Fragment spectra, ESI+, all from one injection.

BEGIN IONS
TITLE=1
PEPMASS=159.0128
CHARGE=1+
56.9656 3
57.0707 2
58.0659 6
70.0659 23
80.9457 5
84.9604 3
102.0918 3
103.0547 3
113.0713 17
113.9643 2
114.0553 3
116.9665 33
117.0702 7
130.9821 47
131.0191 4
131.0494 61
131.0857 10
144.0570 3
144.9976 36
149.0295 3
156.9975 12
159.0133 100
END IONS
Likely inorganic or metal-containing ion.

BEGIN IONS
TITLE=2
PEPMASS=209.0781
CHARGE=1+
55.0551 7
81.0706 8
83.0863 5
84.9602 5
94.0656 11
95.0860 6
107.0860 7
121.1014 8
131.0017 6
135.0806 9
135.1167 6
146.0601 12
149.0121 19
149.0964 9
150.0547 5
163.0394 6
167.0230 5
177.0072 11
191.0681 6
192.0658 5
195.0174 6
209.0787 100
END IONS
Tentative composition C9H14NaO4+. The call may need more than this one scan.

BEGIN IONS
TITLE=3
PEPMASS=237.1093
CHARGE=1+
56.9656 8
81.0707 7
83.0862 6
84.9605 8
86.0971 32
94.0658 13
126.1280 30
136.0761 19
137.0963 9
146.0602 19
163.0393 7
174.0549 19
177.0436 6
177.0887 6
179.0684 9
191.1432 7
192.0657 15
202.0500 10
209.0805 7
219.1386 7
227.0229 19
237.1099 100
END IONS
Mass differences fit C2H4O2 to 177.0887. Small ions: 137.0963 C9H13O+, 83.0862 C6H11+.

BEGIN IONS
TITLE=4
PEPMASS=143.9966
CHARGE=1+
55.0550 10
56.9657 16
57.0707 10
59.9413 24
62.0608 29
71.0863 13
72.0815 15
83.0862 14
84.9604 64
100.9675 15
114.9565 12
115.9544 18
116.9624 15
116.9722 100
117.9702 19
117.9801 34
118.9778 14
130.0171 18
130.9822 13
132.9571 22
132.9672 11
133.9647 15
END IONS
Likely inorganic or metal-containing ion.

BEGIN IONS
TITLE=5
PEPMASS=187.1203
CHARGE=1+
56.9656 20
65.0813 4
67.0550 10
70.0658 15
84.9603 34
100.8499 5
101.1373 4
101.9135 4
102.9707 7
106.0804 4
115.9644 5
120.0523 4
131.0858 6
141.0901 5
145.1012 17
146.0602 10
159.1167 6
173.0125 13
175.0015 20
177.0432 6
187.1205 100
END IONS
Small ions: 70.0658 C4H8N+. Commonly read as 70.0658 (proline immonium), though other structures fit.

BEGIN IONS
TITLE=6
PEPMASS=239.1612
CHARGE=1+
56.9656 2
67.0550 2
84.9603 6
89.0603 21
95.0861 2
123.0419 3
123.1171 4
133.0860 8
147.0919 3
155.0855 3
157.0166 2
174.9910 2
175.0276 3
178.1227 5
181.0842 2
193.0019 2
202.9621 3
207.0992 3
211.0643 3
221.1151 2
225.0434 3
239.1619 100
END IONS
Small ions: 133.0860 C6H13O3+, 89.0603 C4H9O2+. Commonly read as 133.0860 (polyethylene glycol unit), 89.0603 (polyethylene glycol unit), though other structures fit.

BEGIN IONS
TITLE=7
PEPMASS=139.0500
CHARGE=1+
69.0706 2
93.0453 8 C5H5N2+ (CH2O2 lost)
93.0705 3
95.0609 12 C5H7N2+ (CO2 lost)
111.0237 2
121.0400 100 C6H5N2O+ (H2O lost)
121.1014 3
125.0392 3
139.0503 94 C6H7N2O2+ precursor
END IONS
[M+H]+ of C6H6N2O2, probably Urocanic acid, O=C(O)C=Cc1cnc[nH]1. Class: Azoles.
Possible structures for C6H6N2O2 [M+H]+ (probability): Urocanic acid, O=C(O)C=Cc1cnc[nH]1 0.79; something else 0.21

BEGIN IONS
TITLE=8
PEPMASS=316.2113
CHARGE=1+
57.0707 2
62.0609 5 C2H8NO+
81.0706 6 C6H9+
84.0815 5 C5H10N+
85.0654 5 C5H9O+
86.0970 2
99.0445 3
102.0918 83 C5H12NO+
115.0393 7 C5H7O3+
123.1171 22 C9H15+
126.1280 3
128.1073 2
133.0498 2
147.0919 2
159.0653 11 C7H11O4+
176.0919 12 C7H14NO4+
184.1697 3
216.1232 50 C10H18NO4+
316.2120 100 C16H30NO5+ precursor
END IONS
[M+H]+ of C16H29NO5; best candidate, uncertain: COC(=O)CCC(=O)OCCN1C(C)(C)CC(O)CC1(C)C.
Possible structures for C16H29NO5 [M+H]+ (probability): COC(=O)CCC(=O)OCCN1C(C)(C)CC(O)CC1(C)C 0.61; C=C(CC(=O)OC)OOCCN1C(C)(C)CC(O)CC1(C)C 0.07; COC(=O)CCC(=O)OCCN1C(C)(C)CCC(O)C1(C)C 0.05; something else 0.27

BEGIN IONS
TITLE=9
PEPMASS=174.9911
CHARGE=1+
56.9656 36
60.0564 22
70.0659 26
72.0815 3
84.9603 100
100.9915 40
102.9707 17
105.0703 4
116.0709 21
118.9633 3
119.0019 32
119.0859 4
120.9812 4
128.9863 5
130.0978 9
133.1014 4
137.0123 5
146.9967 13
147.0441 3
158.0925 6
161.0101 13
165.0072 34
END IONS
Likely calcium adduct ion: CaC4H7O5+.

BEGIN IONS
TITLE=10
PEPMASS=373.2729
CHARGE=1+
101.0603 7 C5H9O2+
102.0920 12
105.0705 7 C8H9+
107.0862 5 C8H11+
109.0653 5 C7H9O+
145.1014 10 C11H13+
147.0920 6
159.1178 5 C12H15+
199.1481 7 C15H19+
202.1803 32
203.1839 26
213.1643 11 C16H21+
227.1429 6 C16H19O+
227.1795 5 C17H23+
245.1537 9 C16H21O2+
283.2641 5
319.2422 6 C24H31+ (3 H2O lost)
337.2539 12 C24H33O+ (2 H2O lost)
355.2635 100 C24H35O2+ (H2O lost)
355.2856 6
356.2666 6
373.2752 14 C24H37O3+ precursor
END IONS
Ion C24H37O3+, likely [M+H]+ of C24H36O3; structure open. Class: Steroids and steroid derivatives.

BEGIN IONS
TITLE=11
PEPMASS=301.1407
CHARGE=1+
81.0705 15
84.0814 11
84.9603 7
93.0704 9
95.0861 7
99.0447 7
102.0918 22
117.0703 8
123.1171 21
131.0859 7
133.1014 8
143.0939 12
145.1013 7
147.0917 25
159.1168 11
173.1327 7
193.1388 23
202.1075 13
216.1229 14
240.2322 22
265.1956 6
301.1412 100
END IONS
Small ions: 173.1327 C13H17+, 147.0917 C9H11N2+, 145.1013 C11H13+, 133.1014 C10H13+, 131.0859 C10H11+, 123.1171 C9H15+, 117.0703 C9H9+, 102.0918 C5H12NO+, 99.0447 C5H7O2+, 95.0861 C7H11+, 93.0704 C7H9+, 84.0814 C5H10N+, 81.0705 C6H9+. Commonly read as 84.0814 (lysine or pipecolate immonium), though other structures fit.

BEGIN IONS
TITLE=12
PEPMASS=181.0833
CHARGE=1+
55.0550 16 C4H7+
69.0706 23 C5H9+
81.0706 31 C6H9+
83.0862 35 C6H11+ (C2H3NaO3 lost)
84.9604 14
93.0704 18 C7H9+ (CH5NaO3 lost)
95.0861 25 C7H11+ (CH3NaO3 lost)
97.0653 12 C6H9O+ (C2H5NaO2 lost)
97.1017 21 C7H13+ (CHNaO3 lost)
107.0860 23 C8H11+ (H3NaO3 lost)
109.1017 9
121.1015 32
123.0419 100 C5H8NaO2+ (C3H6O lost)
123.0806 14 C8H11O+ (H3NaO2 lost)
135.1170 13
149.0235 12
158.0171 10
159.0133 24
163.0391 12
163.1120 9
163.1482 51
181.0837 66 C8H14NaO3+ precursor
END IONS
Tentative composition C8H14NaO3+. The call may need more than this one scan.
Possible structures for C8H14O3 [M+Na]+ (probability): 1-hydroxypropyl 2-methylbut-2-enoate, CC=C(C)C(=O)OC(O)CC 0.17; 4-hydroxy-4-methylheptane-2,6-dione, CC(=O)CC(C)(O)CC(C)=O 0.06; 1-hydroxypropyl 3-methylbut-2-enoate, CCC(O)OC(=O)C=C(C)C 0.04; 6-hydroxy-6-methylheptane-2,4-dione, CC(=O)CC(=O)CC(C)(C)O 0.04; something else 0.69

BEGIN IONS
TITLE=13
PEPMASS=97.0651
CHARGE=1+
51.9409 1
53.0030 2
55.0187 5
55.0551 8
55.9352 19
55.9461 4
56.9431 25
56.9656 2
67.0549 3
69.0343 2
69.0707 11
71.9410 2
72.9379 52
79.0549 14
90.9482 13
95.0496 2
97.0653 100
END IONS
Mass differences fit H2O to 79.0549, CO to 69.0707, C2H2O to 55.0551. Small ions: 79.0549 C6H7+.

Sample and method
Mass spectrometer: Q Exactive
Preparation in this study: Chemical standards in plate wells, analysed by LC-MS/MS on a Q Exactive.
Run details: method: Q Exactive, re-run after instrument repair; material: chemical standards (plate 2); run type: standard
Project: MSMS-Chooser - GNPS00002 CORRECT
Repository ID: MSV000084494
